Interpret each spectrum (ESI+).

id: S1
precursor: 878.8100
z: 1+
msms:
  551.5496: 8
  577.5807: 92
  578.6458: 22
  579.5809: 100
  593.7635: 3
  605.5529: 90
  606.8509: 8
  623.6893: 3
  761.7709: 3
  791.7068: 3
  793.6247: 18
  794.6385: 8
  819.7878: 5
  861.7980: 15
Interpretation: Ion formula probably C55H108NO6+. Retention 4886 s.

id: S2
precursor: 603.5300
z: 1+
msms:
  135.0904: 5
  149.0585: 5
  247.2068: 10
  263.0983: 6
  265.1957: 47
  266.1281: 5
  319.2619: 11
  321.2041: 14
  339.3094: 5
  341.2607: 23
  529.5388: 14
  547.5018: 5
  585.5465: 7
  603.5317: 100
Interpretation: Ion formula C39H71O4+; adduct and structure open. This scan alone may not settle the call. Retention 4897 s.

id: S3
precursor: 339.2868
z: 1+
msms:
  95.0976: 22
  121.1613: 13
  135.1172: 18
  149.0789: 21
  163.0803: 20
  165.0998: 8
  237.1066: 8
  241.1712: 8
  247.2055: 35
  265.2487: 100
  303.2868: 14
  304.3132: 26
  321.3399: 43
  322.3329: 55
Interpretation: Ion formula C21H39O3+; adduct and structure open. This scan alone may not settle the call. Much of the strong signal is not assigned to this ion. Retention 5015 s.

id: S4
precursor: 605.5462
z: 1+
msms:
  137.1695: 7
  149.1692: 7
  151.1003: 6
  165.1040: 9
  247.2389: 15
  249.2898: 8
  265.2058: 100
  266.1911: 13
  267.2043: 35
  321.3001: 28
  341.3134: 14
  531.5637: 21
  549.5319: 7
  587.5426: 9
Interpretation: Ion formula probably C39H73O4+. This scan alone may not settle the call. Retention 4976 s.

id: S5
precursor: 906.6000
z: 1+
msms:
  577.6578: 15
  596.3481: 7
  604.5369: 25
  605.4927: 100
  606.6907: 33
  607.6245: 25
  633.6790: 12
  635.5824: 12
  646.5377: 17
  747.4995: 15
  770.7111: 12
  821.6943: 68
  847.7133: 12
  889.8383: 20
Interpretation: Ion formula probably C47H89NO13P+. Confidence 0.50. Retention 4936 s.
Peaks:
- 646.5377: C40H72NO5+
- 605.4927: C34H69O8+
- 604.5369: C35H75NO4P+

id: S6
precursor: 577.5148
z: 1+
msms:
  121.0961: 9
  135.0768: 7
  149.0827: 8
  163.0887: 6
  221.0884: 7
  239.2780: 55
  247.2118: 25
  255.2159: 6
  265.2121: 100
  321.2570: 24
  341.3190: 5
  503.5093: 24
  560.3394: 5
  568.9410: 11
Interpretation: Ion formula probably C37H69O4+. This scan alone may not settle the call. Much of the strong signal is not assigned to this ion. Retention 4978 s.

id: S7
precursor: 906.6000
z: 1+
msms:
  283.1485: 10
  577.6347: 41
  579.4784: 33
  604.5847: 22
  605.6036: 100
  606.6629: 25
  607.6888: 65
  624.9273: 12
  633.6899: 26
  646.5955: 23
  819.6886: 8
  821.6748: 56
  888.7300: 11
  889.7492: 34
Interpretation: Ion formula probably C47H89NO13P+. Another ion of the same compound would help confirm this. Retention 4874 s.

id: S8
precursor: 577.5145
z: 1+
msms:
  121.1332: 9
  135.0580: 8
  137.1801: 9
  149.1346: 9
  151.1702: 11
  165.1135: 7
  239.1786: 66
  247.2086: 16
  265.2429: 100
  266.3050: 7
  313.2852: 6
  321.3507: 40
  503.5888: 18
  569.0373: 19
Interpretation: Ion formula probably C37H69O4+. Retention 4913 s.

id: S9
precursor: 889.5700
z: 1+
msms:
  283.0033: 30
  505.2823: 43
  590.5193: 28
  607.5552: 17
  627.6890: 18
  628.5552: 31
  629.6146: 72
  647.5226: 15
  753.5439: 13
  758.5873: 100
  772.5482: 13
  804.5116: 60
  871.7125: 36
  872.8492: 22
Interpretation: A weak lead: PI 38:3, C47H85O13P, [M+H]+. Another ion of the same compound would help confirm this. Confidence 0.56. Retention 4940 s.
Peaks:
- 804.5116: C42H77O12P+•
- 753.5439: C43H77O10+
- 647.5226: C40H71O6+
- 628.5552: C45H72O+•
- 283.0033: C4H12O12P+

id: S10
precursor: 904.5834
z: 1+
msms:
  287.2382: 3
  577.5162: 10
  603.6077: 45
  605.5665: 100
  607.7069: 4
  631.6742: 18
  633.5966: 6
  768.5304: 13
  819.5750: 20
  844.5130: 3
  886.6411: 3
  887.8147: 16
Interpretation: Ion formula probably C47H87NO13P+. Retention 5032 s.

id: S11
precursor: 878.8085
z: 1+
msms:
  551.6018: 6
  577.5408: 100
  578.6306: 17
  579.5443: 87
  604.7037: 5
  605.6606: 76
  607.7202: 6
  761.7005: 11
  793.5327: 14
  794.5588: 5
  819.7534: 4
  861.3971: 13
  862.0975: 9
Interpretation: Ion formula C55H108NO6+; adduct and structure open. This scan alone may not settle the call. Retention 4952 s.

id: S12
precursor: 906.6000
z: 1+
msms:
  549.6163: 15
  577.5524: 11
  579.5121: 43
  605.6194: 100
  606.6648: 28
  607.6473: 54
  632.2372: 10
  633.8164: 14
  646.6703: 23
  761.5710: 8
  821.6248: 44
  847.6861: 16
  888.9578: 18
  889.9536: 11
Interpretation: Ion formula probably C47H89NO13P+. Another ion of the same compound would help confirm this. Confidence 0.79. Retention 5006 s.
Peaks:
- 605.6194: C41H81O2+
- 577.5524: C38H73O3+

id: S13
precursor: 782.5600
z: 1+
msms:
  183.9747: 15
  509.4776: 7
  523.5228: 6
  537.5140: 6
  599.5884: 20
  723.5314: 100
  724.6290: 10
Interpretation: Ion formula C42H82NNaO8P+; adduct and structure open. This scan alone may not settle the call. Retention 4865 s.

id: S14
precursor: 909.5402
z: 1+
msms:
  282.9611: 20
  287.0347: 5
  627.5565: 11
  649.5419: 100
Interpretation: Ion formula probably C47H83NaO13P+. This scan alone may not settle the call. Confidence 0.67. Retention 4871 s.
Peaks:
- 287.0347: C9H12NaO9+

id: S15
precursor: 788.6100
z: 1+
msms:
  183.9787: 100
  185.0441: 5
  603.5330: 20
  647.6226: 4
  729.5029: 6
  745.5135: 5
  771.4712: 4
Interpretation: Ion formula probably C44H87NO8P+. Confidence 0.65. Retention 4969 s.
Peaks:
- 185.0441: C8H9O5+

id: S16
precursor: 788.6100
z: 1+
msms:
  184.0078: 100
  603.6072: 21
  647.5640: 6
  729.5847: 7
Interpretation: Ion formula probably C44H87NO8P+. This scan alone may not settle the call. Retention 4906 s.

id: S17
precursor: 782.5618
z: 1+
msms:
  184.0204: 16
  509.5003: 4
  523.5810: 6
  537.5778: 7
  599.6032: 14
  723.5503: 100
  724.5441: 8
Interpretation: Likely the lipid PC 34:1 (C42H82NO8P, [M+Na]+). This scan alone may not settle the call. Confidence 0.90. Retention 4929 s.
Peaks:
- 184.0204: C5H7NNaO5+

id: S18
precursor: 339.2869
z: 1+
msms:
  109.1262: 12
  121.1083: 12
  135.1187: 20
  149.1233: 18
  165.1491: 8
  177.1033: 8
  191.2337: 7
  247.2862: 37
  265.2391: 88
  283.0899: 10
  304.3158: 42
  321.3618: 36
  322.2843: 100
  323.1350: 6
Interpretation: Ion formula probably C21H39O3+. Much of the strong signal is not assigned to this ion. Retention 4888 s.

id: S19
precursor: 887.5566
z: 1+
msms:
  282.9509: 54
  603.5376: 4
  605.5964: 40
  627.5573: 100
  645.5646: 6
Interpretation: A weak lead: PI 38:4, C47H83O13P, [M+H]+. This scan alone may not settle the call. Confidence 0.69. Retention 4922 s.
Peaks:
- 645.5646: C38H77O7+
- 605.5964: C44H77+

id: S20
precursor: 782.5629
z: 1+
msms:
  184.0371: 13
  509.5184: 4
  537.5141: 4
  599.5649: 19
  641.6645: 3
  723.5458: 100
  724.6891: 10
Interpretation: Likely the lipid PC 34:1 (C42H82NO8P, [M+Na]+). This scan alone may not settle the call. Confidence 0.76. Retention 4994 s.

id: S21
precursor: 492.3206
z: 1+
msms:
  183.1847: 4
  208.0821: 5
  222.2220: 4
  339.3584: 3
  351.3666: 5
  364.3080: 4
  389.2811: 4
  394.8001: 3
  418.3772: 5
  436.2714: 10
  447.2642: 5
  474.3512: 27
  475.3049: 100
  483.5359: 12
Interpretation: Ion formula probably C28H47NO4P+. Another ion of the same compound would help confirm this. Much of the strong signal is not assigned to this ion. Retention 4941 s.

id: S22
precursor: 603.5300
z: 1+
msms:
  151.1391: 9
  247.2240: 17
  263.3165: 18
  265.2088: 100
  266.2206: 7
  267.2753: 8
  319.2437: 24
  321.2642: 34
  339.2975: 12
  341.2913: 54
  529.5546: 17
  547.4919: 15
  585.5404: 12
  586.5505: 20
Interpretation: Ion formula probably C39H71O4+. Retention 4956 s.

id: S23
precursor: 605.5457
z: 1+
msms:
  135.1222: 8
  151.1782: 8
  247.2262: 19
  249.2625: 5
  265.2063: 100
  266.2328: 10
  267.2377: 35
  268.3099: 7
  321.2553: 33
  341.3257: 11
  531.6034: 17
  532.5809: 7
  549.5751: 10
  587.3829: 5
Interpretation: Ion formula probably C39H73O4+. Retention 4848 s.

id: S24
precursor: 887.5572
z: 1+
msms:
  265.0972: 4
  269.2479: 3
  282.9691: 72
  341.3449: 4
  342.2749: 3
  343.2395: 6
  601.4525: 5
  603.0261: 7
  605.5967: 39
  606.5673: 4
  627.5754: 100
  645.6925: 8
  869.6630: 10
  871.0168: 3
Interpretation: Ion formula probably C47H84O13P+. This scan alone may not settle the call. Confidence 0.70. Retention 4987 s.
Peaks:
- 605.5967: C44H77+
- 601.4525: C34H66O6P+
- 343.2395: C26H31+
- 265.0972: C14H18O3P+

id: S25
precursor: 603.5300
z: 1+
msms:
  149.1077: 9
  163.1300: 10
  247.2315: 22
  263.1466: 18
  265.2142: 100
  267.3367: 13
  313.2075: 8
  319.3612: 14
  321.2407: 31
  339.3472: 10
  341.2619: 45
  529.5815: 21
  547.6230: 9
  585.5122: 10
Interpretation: Ion formula probably C39H71O4+. Retention 5026 s.

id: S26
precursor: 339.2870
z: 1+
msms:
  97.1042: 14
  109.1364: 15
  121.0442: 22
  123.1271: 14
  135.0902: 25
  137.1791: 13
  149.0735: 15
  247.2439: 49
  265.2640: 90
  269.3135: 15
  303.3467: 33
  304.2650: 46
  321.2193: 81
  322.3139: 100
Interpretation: Ion formula C21H39O3+; adduct and structure open. This scan alone may not settle the call. Much of the strong signal is not assigned to this ion. Retention 4950 s.

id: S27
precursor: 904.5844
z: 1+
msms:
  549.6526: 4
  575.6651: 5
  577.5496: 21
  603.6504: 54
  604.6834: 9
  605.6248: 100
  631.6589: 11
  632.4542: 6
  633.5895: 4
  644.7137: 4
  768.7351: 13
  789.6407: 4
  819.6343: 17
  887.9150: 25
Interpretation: Ion formula probably C47H87NO13P+. Retention 4842 s.

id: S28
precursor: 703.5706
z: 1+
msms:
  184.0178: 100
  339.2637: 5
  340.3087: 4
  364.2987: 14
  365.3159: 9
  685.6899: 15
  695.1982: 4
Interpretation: Formula candidates: C39H80N2O6P+ 0.12. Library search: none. Retention 4927 s.

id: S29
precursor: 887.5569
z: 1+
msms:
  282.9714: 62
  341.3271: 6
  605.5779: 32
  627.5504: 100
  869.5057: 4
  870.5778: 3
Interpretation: C47H84O13P+; most likely C47H83O13P as [M+H]+. No structure assigned. Likely class: Glycerophospholipids. This scan alone may not settle the call. Confidence 0.79. Retention 4858 s.
Peaks:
- 627.5504: C38H75O6+

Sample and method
Sample origin: Homo sapiens
Mass spectrometer: LTQ Orbitrap Velos
Preparation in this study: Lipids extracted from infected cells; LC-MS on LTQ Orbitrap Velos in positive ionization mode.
Treatment: icSARS-CoV delta ORF6 mutant infection
Time: 0 h post-infection
Method: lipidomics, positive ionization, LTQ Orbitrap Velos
Strain: 2B4
Dose: MOI 5
Material: cells
Study: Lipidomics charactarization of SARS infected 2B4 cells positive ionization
